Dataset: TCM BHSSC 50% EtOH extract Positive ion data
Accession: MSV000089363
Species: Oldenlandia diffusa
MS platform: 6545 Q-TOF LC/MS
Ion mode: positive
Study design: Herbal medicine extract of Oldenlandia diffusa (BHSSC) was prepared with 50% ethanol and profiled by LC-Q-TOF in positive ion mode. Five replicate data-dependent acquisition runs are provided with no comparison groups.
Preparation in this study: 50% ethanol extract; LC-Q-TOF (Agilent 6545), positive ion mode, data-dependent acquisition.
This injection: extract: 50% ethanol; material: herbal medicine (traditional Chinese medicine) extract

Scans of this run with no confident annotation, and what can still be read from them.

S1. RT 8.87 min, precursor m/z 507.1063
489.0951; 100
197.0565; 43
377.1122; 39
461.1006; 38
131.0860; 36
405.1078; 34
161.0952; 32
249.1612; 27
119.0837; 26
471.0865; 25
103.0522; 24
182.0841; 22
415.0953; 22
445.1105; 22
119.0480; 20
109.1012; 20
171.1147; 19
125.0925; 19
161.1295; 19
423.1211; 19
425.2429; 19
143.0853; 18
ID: Ion formula probably C30H19O8+.

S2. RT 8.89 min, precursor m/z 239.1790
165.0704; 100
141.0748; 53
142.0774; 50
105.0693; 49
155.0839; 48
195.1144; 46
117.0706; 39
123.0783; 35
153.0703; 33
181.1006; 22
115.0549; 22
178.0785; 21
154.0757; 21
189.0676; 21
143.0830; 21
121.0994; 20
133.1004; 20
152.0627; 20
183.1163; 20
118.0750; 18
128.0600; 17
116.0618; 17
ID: Ion formula probably C18H23+.
Assigned peaks: 105.0693: C8H9+ | 115.0549: C9H7+ | 117.0706: C9H9+ | 153.0703: C12H9+ | 155.0839: C12H11+ | 181.1006: C14H13+ | 183.1163: C14H15+ | 195.1144: C15H15+

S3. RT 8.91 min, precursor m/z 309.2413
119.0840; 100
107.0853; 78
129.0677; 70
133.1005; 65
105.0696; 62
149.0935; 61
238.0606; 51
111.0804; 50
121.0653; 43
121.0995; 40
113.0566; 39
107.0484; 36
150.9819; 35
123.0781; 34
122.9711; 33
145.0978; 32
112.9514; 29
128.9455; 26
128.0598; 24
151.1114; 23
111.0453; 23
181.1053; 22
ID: Ion formula C19H33O3+; adduct and structure open. Much of the strong signal is not assigned to this ion.

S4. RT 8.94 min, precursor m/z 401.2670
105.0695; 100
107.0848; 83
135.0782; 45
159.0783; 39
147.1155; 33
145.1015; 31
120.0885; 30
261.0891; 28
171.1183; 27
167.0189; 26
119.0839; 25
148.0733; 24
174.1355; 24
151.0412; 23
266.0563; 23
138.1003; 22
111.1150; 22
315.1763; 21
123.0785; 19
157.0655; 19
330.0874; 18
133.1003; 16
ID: Ion formula probably C23H38NaO4+. This ion alone may not settle the call.
Assigned peaks: 105.0695: C8H9+ | 107.0848: C8H11+ | 123.0785: C6H12NaO+ | 135.0782: C7H12NaO+ | 145.1015: C11H13+ | 147.1155: C11H15+ | 157.0655: C11H9O+ | 159.0783: C9H12NaO+

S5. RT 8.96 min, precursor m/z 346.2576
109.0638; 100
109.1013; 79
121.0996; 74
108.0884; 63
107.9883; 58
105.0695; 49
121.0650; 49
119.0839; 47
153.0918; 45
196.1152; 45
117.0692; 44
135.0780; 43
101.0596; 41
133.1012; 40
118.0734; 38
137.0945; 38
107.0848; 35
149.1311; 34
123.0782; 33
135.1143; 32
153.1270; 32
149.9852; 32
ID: Ion formula probably C18H36NO5+. This ion alone may not settle the call.
Assigned peaks: 101.0596: C5H9O2+ | 105.0695: C8H9+ | 107.0848: C8H11+ | 109.0638: C7H9O+ | 109.1013: C8H13+ | 117.0692: C9H9+ | 119.0839: C9H11+ | 121.0650: C8H9O+ | 137.0945: C9H13O+ | 149.1311: C11H17+ | 153.0918: C9H13O2+ | 153.1270: C10H17O+

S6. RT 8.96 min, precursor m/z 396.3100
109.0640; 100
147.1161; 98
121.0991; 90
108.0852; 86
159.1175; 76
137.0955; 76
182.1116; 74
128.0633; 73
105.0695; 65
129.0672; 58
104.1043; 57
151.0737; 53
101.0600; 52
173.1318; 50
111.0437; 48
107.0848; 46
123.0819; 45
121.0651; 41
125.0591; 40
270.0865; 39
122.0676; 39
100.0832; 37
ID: Ion formula probably C23H42NO4+.
Assigned peaks: 101.0600: C5H9O2+ | 105.0695: C8H9+ | 107.0848: C8H11+ | 109.0640: C7H9O+ | 111.0437: C6H7O2+ | 121.0651: C8H9O+ | 125.0591: C7H9O2+ | 137.0955: C9H13O+ | 147.1161: C11H15+ | 151.0737: C9H11O2+ | 159.1175: C12H15+ | 173.1318: C13H17+

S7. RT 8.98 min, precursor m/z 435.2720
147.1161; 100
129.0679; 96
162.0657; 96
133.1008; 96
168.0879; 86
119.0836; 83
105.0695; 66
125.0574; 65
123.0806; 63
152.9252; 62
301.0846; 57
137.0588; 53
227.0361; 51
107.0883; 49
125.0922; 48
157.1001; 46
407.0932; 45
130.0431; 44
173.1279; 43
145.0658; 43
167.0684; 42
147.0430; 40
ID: Ion formula probably C25H39O6+. Much of the strong signal is not assigned to this ion.

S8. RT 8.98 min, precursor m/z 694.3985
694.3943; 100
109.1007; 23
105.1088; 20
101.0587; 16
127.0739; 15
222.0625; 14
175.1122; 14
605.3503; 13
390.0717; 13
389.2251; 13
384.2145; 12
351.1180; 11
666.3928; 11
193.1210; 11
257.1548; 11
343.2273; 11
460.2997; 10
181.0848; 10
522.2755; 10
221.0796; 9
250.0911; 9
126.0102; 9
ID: Small ions: 109.1007 C8H13+. Formula: undetermined. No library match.

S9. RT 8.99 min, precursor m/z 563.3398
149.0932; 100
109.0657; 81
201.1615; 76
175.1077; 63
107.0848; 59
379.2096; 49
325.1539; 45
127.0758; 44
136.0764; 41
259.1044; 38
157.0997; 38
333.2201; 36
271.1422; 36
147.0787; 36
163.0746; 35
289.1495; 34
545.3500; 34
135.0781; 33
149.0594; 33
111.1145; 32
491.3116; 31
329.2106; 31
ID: Small ions: 127.0758 C7H11O2+, 109.0657 C7H9O+. Formula: undetermined. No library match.

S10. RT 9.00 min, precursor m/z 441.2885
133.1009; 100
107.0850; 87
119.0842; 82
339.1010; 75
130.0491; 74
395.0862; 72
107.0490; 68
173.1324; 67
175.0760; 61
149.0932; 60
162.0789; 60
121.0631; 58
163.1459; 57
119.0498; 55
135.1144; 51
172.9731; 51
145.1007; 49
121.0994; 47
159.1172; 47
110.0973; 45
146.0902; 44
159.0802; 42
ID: Small ions: 173.1324 C13H17+, 159.1172 C12H15+, 145.1007 C11H13+, 110.0973 C7H12N+, 107.0850 C8H11+. Formula: undetermined. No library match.

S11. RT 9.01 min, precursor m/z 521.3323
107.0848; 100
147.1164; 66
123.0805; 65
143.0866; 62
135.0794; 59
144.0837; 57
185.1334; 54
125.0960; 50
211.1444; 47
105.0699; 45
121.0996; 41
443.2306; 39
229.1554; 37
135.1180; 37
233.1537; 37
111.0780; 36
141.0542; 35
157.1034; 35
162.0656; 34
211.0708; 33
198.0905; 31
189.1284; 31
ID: Small ions: 147.1164 C11H15+, 105.0699 C8H9+. Formula: undetermined. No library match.

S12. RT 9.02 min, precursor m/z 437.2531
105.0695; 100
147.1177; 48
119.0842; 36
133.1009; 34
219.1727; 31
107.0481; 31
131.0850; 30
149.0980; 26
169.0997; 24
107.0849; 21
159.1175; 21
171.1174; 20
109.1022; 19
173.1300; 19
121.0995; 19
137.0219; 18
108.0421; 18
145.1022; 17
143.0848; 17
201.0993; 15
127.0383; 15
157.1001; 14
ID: Ion formula probably C24H37O7+.
Assigned peaks: 105.0695: C8H9+ | 107.0481: C7H7O+ | 107.0849: C8H11+ | 109.1022: C8H13+ | 119.0842: C9H11+ | 127.0383: C6H7O3+ | 131.0850: C10H11+ | 137.0219: C7H5O3+ | 143.0848: C11H11+ | 147.1177: C11H15+ | 157.1001: C12H13+ | 159.1175: C12H15+ | 169.0997: C13H13+ | 171.1174: C13H15+ | 219.1727: C15H23O+

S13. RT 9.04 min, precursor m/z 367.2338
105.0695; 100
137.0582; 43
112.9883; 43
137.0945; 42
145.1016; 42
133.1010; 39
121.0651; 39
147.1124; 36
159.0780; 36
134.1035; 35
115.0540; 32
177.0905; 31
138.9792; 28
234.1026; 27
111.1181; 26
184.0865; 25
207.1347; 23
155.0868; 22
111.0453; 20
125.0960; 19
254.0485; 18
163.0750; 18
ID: Small ions: 145.1016 C11H13+, 115.0540 C9H7+, 105.0695 C8H9+. Formula: undetermined. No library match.

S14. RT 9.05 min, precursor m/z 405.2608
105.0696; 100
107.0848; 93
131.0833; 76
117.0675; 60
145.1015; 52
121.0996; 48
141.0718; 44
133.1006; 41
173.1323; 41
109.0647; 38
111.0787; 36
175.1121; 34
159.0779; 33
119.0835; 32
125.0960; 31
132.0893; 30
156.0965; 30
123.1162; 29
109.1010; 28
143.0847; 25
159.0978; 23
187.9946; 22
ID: Ion formula probably C24H37O5+.
Assigned peaks: 105.0696: C8H9+ | 107.0848: C8H11+ | 109.0647: C7H9O+ | 109.1010: C8H13+ | 111.0787: C7H11O+ | 123.1162: C9H15+ | 125.0960: C8H13O+ | 143.0847: C11H11+ | 145.1015: C11H13+ | 173.1323: C13H17+ | 175.1121: C12H15O+

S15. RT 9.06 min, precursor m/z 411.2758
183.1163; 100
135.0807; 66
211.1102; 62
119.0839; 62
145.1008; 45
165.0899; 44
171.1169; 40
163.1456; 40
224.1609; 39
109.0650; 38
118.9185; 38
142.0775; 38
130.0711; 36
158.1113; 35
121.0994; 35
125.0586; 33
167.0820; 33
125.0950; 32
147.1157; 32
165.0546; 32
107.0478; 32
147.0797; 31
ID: Small ions: 171.1169 C13H15+, 145.1008 C11H13+. Formula: undetermined. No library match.

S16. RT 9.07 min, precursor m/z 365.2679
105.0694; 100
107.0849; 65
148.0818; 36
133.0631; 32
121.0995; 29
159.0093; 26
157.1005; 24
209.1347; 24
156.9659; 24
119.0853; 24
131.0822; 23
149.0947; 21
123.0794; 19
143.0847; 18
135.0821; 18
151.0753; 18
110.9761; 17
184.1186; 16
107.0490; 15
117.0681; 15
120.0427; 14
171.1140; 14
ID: Ion formula probably C22H37O4+.
Assigned peaks: 105.0694: C8H9+ | 107.0490: C7H7O+ | 107.0849: C8H11+ | 117.0681: C9H9+ | 119.0853: C9H11+ | 123.0794: C8H11O+ | 133.0631: C9H9O+ | 143.0847: C11H11+ | 149.0947: C10H13O+ | 151.0753: C9H11O2+ | 157.1005: C12H13+

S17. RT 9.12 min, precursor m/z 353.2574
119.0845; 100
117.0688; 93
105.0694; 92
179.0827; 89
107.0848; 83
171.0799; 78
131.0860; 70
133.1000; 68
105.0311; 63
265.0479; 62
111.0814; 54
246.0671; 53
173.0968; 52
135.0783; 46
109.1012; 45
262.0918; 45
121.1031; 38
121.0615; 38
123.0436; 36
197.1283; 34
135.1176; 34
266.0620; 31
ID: Small ions: 135.1176 C10H15+, 131.0860 C10H11+, 111.0814 C7H11O+, 109.1012 C8H13+, 105.0694 C8H9+. Formula: undetermined. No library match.

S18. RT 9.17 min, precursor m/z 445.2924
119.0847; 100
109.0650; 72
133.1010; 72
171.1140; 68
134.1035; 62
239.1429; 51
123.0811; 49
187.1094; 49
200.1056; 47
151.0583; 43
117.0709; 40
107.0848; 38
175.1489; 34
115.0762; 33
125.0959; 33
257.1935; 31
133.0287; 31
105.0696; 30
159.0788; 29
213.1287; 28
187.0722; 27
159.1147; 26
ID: Small ions: 123.0811 C8H11O+, 115.0762 C6H11O2+, 105.0696 C8H9+. Formula: undetermined. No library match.

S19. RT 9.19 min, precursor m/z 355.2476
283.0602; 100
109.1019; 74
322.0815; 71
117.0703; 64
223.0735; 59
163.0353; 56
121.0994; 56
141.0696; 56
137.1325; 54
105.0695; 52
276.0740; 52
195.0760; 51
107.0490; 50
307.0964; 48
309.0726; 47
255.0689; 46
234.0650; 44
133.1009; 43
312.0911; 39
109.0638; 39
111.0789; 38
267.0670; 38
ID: Ion formula probably C20H35O5+. Much of the strong signal is not assigned to this ion.

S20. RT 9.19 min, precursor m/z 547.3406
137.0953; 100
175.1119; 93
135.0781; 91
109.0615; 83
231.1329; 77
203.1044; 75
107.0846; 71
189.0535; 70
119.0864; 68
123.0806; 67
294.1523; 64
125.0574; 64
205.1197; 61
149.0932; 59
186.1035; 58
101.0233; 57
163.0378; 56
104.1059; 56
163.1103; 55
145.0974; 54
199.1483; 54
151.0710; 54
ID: Small ions: 104.1059 C5H14NO+, 101.0233 C4H5O3+. Formula: undetermined. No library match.

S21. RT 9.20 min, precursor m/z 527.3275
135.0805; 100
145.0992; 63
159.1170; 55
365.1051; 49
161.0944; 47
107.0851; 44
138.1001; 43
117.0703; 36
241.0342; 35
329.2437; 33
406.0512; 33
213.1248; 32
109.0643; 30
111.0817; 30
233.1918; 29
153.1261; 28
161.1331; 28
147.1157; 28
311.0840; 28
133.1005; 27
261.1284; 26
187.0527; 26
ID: Small ions: 159.1170 C12H15+, 117.0703 C9H9+, 107.0851 C8H11+. Formula: undetermined. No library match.

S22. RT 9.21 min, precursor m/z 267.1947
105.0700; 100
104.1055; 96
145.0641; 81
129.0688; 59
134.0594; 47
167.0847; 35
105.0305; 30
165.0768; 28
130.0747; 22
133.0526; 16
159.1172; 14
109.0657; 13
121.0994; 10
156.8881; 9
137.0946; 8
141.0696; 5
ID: Small ions: 109.0657 C7H9O+, 105.0700 C8H9+, 104.1055 C5H14NO+. Formula: undetermined. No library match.
